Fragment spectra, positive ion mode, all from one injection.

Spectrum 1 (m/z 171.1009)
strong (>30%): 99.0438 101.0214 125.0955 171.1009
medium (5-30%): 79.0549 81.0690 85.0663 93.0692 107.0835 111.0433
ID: Likely formula C9H14O3 ([M+H]+, ion C9H15O3+). A better scan would help confirm this. Estimated probability 0.82. RT = 3.9 min.
Ranked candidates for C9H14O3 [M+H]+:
10% 4-methoxy-2-propyl-2,3-dihydropyran-6-one, CCCC1CC(OC)=CC(=O)O1
90% none of these
Peak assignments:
81.0690: C6H9+ (loss of C3H6O3)
93.0692: C7H9+ (loss of C2H6O3)
99.0438: C5H7O2+ (loss of C4H8O)
111.0433: C6H7O2+ (loss of C3H8O)
125.0955: C8H13O+ (loss of CH2O2)
171.1009: C9H15O3+ (precursor)

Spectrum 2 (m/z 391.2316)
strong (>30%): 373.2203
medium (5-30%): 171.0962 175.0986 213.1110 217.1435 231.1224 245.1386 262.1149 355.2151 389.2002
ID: Best ion formula, uncertain: C19H35O8+. A better scan would help confirm this. Estimated probability 0.75. RT = 3.8 min.
Ranked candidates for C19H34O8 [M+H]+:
13% CCC(CC(C)C(=O)OCC(O)COC(=O)CCCCCCO)C(=O)OC
87% none of these
Peak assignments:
213.1110: C11H17O4+
231.1224: C11H19O5+
373.2203: C19H33O7+ (loss of H2O)

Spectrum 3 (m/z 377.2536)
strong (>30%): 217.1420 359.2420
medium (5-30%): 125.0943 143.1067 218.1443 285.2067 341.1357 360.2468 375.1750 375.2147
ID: Best ion formula, uncertain: C19H37O7+. A better scan would help confirm this. Estimated probability 0.82. RT = 3.8 min.
Ranked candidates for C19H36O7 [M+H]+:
5% CCCC(CCC)(OCC(O)COC(CCC)(CCC)C(=O)O)C(=O)O
4% CC(C)(CCCCOCCCCC(C)(C)C(=O)OCC(O)CO)C(=O)O (in silico)
3% CCCC(CCC)(OCC(CO)OC(CCC)(CCC)C(=O)O)C(=O)O
88% none of these
Peak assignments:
143.1067: C8H15O2+
217.1420: C11H21O4+
359.2420: C19H35O6+ (loss of H2O)

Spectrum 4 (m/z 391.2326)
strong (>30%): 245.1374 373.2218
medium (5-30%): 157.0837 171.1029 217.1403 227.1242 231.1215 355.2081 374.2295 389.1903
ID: Best ion formula, uncertain: C19H35O8+. A better scan would help confirm this. Estimated probability 0.75. RT = 3.8 min.
Ranked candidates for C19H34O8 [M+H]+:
13% CCC(CC(C)C(=O)OCC(O)COC(=O)CCCCCCO)C(=O)OC
87% none of these
Peak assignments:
231.1215: C11H19O5+
245.1374: C12H21O5+
373.2218: C19H33O7+ (loss of H2O)

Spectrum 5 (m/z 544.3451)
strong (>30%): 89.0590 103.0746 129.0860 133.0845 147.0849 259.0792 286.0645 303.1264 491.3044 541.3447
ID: Best ion formula, uncertain: C28H50NO9+. A better scan would help confirm this. RT = 3.8 min

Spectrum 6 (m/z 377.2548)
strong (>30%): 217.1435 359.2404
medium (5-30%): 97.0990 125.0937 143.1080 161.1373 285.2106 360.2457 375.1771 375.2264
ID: Likely formula C19H36O7 ([M+H]+, ion C19H37O7+). A better scan would help confirm this. Estimated probability 0.72. RT = 3.8 min.
Ranked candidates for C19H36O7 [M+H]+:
8% CC(C)(CCCCOCCCCC(C)(C)C(=O)OCC(O)CO)C(=O)O (in silico)
6% CCCC(CCC)(OCC(O)COC(CCC)(CCC)C(=O)O)C(=O)O
86% none of these
Peak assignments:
217.1435: C11H21O4+
359.2404: C19H35O6+ (loss of H2O)

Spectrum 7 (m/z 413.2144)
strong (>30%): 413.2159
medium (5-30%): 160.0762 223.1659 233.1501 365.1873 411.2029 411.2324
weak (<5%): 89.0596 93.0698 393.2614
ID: Losses from the precursor: C6H12O6 to 233.1501. Fragments with one fitting formula: 93.0698 C7H9+, 89.0596 C4H9O2+. Commonly read as 89.0596 (polyethylene glycol unit), though other structures fit. RT = 3.8 min

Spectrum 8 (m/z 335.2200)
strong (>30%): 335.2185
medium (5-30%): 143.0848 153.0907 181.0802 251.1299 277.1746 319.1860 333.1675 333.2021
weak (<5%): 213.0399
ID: Best ion formula, uncertain: C20H31O4+. A better scan would help confirm this. RT = 3.8 min
